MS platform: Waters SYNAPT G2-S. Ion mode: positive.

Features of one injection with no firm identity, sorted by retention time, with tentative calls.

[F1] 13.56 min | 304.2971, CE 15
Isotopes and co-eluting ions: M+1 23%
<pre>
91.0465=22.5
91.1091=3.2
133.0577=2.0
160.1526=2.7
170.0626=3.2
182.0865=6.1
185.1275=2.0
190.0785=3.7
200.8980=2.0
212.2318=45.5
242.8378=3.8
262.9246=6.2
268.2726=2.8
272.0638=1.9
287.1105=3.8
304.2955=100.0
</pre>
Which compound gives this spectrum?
Composition C21H38N+; not identified further. This scan alone may not settle the call.

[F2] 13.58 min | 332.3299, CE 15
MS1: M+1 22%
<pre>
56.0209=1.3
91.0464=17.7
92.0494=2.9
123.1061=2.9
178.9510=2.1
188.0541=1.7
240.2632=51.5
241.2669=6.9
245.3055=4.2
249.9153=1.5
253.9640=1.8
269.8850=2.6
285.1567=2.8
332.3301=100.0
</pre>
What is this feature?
Ion formula probably C23H42N+. This spectrum alone may not be enough to confirm it.

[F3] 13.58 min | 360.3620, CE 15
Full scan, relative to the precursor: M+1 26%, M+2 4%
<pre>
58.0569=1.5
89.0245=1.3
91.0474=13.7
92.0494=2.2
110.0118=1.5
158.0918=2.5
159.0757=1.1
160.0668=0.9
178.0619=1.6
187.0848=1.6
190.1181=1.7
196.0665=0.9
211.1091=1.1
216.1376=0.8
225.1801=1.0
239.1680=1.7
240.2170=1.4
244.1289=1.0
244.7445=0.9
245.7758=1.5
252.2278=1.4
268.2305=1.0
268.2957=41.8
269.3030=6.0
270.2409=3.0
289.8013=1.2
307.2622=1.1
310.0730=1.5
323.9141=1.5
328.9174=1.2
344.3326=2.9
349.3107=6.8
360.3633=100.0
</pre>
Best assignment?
[M]+ of C25H46N; a weak lead is Cetalkonium, CCCCCCCCCCCCCCCC[N+](C)(C)Cc1ccccc1 or something close to it.
Candidates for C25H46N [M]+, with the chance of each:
  0.63 Cetalkonium, CCCCCCCCCCCCCCCC[N+](C)(C)Cc1ccccc1
  0.37 something else
Peak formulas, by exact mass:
  268.2957: C18H38N+ loss of C7H8
  344.3326: C24H42N+ loss of CH4
  360.3633: precursor

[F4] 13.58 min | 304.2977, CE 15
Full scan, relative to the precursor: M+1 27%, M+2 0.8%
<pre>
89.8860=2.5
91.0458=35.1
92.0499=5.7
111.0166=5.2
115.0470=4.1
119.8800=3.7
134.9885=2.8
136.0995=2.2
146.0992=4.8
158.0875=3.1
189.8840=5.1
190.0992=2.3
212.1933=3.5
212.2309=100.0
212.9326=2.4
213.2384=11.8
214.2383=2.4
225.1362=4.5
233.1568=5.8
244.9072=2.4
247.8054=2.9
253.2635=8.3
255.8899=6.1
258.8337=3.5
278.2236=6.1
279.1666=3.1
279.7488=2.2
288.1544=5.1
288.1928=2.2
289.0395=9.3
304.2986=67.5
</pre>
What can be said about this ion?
Composition C21H38N+; not identified further. This scan alone may not settle the call. Some main peaks are unassigned, so the spectrum may be mixed.

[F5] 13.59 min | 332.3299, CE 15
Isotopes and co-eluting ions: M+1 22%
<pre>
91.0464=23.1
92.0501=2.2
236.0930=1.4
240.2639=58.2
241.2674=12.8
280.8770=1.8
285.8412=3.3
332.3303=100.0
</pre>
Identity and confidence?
Ion formula probably C23H42N+. This spectrum alone may not be enough to confirm it.

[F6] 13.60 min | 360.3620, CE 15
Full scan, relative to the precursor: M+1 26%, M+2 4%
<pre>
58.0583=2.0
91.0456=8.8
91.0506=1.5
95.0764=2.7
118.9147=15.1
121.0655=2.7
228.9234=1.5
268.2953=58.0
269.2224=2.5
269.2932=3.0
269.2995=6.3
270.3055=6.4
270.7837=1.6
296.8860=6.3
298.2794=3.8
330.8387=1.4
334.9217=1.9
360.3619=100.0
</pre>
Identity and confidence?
Ion formula probably C25H46N+.

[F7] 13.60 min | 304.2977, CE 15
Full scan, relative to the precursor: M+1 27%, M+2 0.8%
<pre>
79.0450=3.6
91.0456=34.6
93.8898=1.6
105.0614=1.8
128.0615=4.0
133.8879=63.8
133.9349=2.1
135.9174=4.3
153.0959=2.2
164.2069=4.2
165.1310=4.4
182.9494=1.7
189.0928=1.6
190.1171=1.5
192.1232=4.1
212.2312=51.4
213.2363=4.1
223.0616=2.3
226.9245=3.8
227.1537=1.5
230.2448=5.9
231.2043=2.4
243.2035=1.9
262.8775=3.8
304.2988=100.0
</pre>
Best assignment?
Composition C21H38N+; not identified further. This scan alone may not settle the call. Some main peaks are unassigned, so the spectrum may be mixed.

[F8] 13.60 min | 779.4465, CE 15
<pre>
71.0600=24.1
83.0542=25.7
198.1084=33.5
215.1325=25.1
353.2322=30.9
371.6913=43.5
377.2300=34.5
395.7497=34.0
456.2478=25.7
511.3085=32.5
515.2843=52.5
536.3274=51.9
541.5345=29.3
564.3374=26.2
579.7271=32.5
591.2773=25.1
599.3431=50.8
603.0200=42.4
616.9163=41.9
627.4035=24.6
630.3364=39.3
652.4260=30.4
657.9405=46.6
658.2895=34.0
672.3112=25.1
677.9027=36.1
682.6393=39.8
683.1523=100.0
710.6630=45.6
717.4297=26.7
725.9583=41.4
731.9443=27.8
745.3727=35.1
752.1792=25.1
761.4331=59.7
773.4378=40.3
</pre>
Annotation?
Losses from the precursor: H2O to 761.4331. No confident formula. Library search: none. The spectrum may be mixed.

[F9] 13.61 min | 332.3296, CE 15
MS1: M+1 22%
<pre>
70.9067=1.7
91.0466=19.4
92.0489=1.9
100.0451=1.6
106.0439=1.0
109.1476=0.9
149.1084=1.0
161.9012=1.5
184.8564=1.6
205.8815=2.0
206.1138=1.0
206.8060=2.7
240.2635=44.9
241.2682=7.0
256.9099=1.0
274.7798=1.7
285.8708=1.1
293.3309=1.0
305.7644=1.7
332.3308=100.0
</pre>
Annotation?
Ion formula probably C23H42N+. This spectrum alone may not be enough to confirm it.

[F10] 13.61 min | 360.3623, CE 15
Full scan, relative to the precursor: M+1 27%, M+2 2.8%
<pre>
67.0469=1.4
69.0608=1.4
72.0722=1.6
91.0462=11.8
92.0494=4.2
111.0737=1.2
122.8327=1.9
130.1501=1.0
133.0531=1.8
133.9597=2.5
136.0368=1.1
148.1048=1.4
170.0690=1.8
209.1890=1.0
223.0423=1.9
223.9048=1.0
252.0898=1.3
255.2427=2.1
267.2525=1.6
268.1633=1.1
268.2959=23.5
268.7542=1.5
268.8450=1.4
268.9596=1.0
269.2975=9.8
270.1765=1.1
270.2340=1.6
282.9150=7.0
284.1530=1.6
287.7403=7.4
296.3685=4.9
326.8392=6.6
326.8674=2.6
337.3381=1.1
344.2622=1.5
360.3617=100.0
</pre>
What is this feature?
[M]+ of C25H46N; a weak lead is Cetalkonium, CCCCCCCCCCCCCCCC[N+](C)(C)Cc1ccccc1 or something close to it.

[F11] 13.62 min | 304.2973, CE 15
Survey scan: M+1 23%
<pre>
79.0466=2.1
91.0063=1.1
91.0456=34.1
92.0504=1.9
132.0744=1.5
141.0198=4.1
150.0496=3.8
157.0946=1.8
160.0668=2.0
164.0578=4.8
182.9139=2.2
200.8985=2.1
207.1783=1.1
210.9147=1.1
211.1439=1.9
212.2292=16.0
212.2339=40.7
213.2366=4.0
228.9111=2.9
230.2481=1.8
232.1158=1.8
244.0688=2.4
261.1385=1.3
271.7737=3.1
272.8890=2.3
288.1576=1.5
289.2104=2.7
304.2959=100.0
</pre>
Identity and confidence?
Composition C21H38N+; not identified further. This scan alone may not settle the call.

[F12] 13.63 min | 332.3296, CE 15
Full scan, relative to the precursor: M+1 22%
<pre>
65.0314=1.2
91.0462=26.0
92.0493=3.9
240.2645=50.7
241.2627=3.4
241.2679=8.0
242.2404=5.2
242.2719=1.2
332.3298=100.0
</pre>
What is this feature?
Ion formula probably C23H42N+. This spectrum alone may not be enough to confirm it.

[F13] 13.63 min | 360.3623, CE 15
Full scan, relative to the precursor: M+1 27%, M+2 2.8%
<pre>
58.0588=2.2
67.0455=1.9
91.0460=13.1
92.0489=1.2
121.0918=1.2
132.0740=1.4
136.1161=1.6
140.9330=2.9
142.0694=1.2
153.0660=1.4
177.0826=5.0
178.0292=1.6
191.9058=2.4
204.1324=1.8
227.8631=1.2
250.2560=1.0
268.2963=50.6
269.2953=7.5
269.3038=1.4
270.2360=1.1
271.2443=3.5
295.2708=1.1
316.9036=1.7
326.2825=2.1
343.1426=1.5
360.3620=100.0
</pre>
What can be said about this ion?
[M]+ of C25H46N; a weak lead is Cetalkonium, CCCCCCCCCCCCCCCC[N+](C)(C)Cc1ccccc1 or something close to it. This scan alone may not settle the call.
Candidates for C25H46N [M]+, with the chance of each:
  0.53 Cetalkonium, CCCCCCCCCCCCCCCC[N+](C)(C)Cc1ccccc1
  0.47 something else
Peak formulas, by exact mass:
  268.2963: C18H38N+ loss of C7H8
  360.3620: precursor

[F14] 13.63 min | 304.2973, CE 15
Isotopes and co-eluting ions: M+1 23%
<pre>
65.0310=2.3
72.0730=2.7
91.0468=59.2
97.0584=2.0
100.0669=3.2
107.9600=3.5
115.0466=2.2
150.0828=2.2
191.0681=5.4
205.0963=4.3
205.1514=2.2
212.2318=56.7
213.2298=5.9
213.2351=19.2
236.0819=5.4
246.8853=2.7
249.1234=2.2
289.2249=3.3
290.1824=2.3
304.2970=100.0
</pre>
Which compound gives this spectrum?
Composition C21H38N+; not identified further. This scan alone may not settle the call. Some main peaks are unassigned, so the spectrum may be mixed.

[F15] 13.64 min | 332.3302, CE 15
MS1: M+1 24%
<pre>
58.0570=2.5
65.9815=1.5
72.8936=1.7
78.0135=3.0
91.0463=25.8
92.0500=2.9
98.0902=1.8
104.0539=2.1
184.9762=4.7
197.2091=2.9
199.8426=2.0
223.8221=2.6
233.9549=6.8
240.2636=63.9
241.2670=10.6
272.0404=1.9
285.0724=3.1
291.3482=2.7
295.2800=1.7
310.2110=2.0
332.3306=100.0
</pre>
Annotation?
Ion formula probably C23H42N+. This spectrum alone may not be enough to confirm it. Some main peaks are unassigned, so the spectrum may be mixed.
